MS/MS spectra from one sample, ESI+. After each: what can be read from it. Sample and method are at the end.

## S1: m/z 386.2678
81.070 (2), 95.085 (6, C7H11+), 107.085 (3), 109.101 (2), 119.085 (5, C9H11+), 121.101 (3), 126.055 (4, C6H8NO2+), 135.117 (3), 140.034 (2), 145.101 (4), 147.116 (4, C11H15+), 168.065 (6, C8H10NO3+), 169.049 (2), 170.117 (48, C9H16NO2+), 171.120 (3), 173.132 (27, C13H17+), 174.135 (3), 175.148 (10, C13H19+), 182.117 (6, C10H16NO2+), 187.148 (5, C14H19+), 189.163 (6, C14H21+), 191.179 (16, C14H23+), 196.096 (10, C10H14NO3+), 196.133 (26, C11H18NO2+), 199.148 (8, C15H19+), 210.149 (2), 212.128 (3), 214.107 (94), 215.110 (6), 217.158 (4, C15H21O+), 290.175 (2), 311.187 (5), 358.273 (5, C23H36NO2+ (loss of CO)), 368.257 (56, C24H34NO2+ (loss of H2O)), 369.260 (9), 386.268 (100, C24H36NO3+ (precursor))
Annotation?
Likely formula C24H35NO3 ([M+H]+, ion C24H36NO3+). Estimated probability 0.92. RT 8.6 min.

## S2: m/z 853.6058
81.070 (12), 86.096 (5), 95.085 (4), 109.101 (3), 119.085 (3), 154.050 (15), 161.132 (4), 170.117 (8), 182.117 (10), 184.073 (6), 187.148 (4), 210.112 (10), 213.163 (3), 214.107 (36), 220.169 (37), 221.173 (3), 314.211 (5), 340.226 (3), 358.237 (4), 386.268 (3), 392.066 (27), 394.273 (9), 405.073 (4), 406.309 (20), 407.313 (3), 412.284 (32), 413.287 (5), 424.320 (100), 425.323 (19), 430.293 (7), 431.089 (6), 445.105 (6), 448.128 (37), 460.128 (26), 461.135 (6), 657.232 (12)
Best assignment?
Small ions: 170.117 C9H16NO2+, 154.050 C7H8NO3+, 81.070 C6H9+. RT 8.5 min.

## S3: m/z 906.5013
67.054 (7, C5H7+), 69.070 (4), 71.085 (40, C5H11+), 81.033 (8, C5H5O+), 81.070 (7, C6H9+), 86.096 (10), 95.086 (7, C7H11+), 97.028 (6, C5H5O2+), 99.080 (74, C6H11O+), 102.091 (6), 103.039 (6, C4H7O3+), 104.107 (37), 109.028 (100, C6H5O2+), 109.101 (5, C8H13+), 110.032 (4), 127.039 (71, C6H7O3+), 128.042 (4), 139.038 (4), 141.091 (5, C8H13O2+), 145.049 (4, C6H9O4+), 146.981 (4), 169.049 (37, C8H9O4+), 184.073 (10), 187.060 (26, C8H11O5+), 225.112 (5, C12H17O4+), 285.133 (37, C14H21O6+), 305.980 (92), 306.981 (8), 392.066 (4, C10H18NO15+), 401.216 (6, C20H33O8+), 448.129 (5, C14H26NO15+), 483.380 (5), 607.242 (4, C23H43O18+), 678.291 (5), 710.319 (7), 906.496 (41, C44H76NO18+ (precursor))
Annotation?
Ion formula probably C44H76NO18+. This scan alone may not settle the call. Estimated probability 0.70. RT 8.5 min.

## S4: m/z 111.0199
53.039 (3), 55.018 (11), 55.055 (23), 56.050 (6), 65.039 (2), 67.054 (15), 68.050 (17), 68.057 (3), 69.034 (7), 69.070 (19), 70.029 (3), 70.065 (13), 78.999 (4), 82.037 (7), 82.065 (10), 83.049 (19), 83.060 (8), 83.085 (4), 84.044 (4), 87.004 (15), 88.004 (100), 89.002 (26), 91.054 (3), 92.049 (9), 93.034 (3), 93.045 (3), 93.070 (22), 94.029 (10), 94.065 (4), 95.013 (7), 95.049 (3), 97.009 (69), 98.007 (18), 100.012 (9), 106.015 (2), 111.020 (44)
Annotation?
Small ions: 55.018 C3H3O+. RT 8.6 min.

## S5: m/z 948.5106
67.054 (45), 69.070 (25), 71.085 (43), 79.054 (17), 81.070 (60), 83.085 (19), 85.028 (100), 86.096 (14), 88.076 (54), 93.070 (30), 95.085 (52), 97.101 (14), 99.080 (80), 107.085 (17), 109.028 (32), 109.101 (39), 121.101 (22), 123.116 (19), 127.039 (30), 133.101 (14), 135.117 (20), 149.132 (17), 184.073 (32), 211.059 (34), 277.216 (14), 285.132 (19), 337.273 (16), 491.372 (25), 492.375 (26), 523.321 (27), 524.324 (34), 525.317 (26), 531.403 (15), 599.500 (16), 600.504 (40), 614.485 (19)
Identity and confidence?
Small ions: 149.132 C11H17+, 135.117 C10H15+, 133.101 C10H13+, 127.039 C6H7O3+, 123.116 C9H15+, 121.101 C9H13+, 109.101 C8H13+, 109.028 C6H5O2+, 107.085 C8H11+, 99.080 C6H11O+, 97.101 C7H13+, 95.085 C7H11+, 93.070 C7H9+, 88.076 C4H10NO+, 86.096 C5H12N+, 85.028 C4H5O2+, 83.085 C6H11+, 81.070 C6H9+, 79.054 C6H7+, 71.085 C5H11+, 69.070 C5H9+, 67.054 C5H7+. RT 8.5 min.

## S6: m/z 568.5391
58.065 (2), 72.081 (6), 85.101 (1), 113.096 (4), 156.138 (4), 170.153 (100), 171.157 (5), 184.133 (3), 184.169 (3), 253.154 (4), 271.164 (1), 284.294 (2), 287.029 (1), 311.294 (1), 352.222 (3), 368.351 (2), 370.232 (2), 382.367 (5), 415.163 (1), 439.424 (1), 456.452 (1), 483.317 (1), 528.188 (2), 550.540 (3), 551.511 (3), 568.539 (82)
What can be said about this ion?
Tentative formulas, best first: C34H70N3O3+ (73% of fragment height). The first would be C34H69N3O3 as [M+H]+. If C34H70N3O3+: main product ions: 382.367 C24H48NO2+, 170.153 C10H20NO+, 156.138 C9H18NO+, 113.096 C7H13O+, 72.081 C4H10N+. RT 8.6 min.

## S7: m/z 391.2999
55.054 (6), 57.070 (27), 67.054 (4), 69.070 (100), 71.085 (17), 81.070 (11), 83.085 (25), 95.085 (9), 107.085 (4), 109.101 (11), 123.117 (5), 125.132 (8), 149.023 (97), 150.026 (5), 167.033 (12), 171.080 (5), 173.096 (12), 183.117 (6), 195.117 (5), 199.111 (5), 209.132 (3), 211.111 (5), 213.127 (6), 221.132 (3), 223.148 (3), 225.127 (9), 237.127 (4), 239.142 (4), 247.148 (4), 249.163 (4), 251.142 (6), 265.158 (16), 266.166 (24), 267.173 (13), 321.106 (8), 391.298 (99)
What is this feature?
Small ions: 125.132 C9H17+, 123.117 C9H15+, 109.101 C8H13+, 95.085 C7H11+, 83.085 C6H11+, 81.070 C6H9+, 71.085 C5H11+, 69.070 C5H9+, 57.070 C4H9+, 55.054 C4H7+. RT 8.5 min.

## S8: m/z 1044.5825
95.049 (2), 101.060 (3), 101.096 (1), 105.070 (2), 107.049 (11, C7H7O+), 119.070 (1), 133.065 (8, C9H9O+), 135.080 (100, C9H11O+), 136.083 (4), 145.064 (2), 147.080 (4), 159.080 (2), 161.096 (3), 173.096 (30, C12H13O+), 174.099 (2), 175.111 (3), 175.132 (1), 189.091 (1), 191.106 (37, C12H15O2+), 192.110 (2), 209.117 (1), 235.132 (2), 253.143 (2), 267.137 (4), 285.148 (4), 309.205 (10, C18H29O4+), 325.179 (21, C21H25O3+), 326.182 (2), 327.194 (4), 419.221 (3), 457.236 (7, C30H33O4+), 475.247 (4), 593.346 (2), 609.319 (4, C39H45O6+), 741.376 (4, C48H53O7+), 759.385 (2)
Which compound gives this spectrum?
Likely formula C63H78O12 ([M+NH4]+, ion C63H82NO12+). Estimated probability 0.77. RT 8.6 min.

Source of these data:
MS platform: Q Exactive
Sample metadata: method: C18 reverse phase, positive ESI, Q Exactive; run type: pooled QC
Study: Chemical and Genetic Fungal Diversity
